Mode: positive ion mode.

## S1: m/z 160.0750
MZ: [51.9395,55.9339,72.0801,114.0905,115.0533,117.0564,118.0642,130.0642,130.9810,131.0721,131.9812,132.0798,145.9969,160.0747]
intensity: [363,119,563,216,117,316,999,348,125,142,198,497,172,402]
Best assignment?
Likely formula C10H9NO ([M+H]+, ion C10H10NO+). (p = 0.90). RT = 17.9 min.
Structure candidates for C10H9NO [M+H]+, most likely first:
Indole-3-acetaldehyde, O=CCc1c[nH]c2ccccc12 (0.49)
other (0.51)
Assigned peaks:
m/z 115.0533 C9H7+ (CH3NO lost)
m/z 117.0564 C8H7N+•
m/z 118.0642 C8H8N+ (C2H2O lost)
m/z 130.0642 C9H8N+ (CH2O lost)
m/z 131.0721 C9H9N+•
m/z 132.0798 C9H10N+ (CO lost)
m/z 160.0747 C10H10NO+ (precursor)

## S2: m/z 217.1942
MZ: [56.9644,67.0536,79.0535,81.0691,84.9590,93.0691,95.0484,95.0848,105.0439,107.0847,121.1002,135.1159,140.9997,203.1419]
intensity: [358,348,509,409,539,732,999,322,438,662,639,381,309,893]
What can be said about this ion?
Best ion formula, uncertain: C16H25+. The call may need more than this one scan. (p = 0.81). RT = 19.3 min.
Assigned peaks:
m/z 67.0536 C5H7+
m/z 79.0535 C6H7+
m/z 81.0691 C6H9+
m/z 93.0691 C7H9+
m/z 95.0848 C7H11+
m/z 107.0847 C8H11+
m/z 121.1002 C9H13+ (C7H12 lost)
m/z 135.1159 C10H15+ (C6H10 lost)

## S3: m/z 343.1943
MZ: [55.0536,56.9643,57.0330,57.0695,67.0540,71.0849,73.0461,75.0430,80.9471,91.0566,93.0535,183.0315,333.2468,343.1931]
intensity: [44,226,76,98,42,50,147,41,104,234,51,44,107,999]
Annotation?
By mass alone: 93.0535 C3H9O3+, 75.0430 C3H7O2+, 71.0849 C5H11+, 67.0540 C5H7+, 57.0695 C4H9+, 57.0330 C3H5O+, 55.0536 C4H7+. RT = 17.7 min

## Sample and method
Species: Homo sapiens
MS platform: Orbitrap Fusion Lumos
Preparation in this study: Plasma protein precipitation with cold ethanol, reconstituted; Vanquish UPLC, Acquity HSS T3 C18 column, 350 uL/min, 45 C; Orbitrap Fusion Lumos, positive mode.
Extract: cold ethanol protein precipitation
Material: plasma (NIST RM 8231 suite)
Method: C18 HSS T3, positive mode
Group: suite 1 material A
Title: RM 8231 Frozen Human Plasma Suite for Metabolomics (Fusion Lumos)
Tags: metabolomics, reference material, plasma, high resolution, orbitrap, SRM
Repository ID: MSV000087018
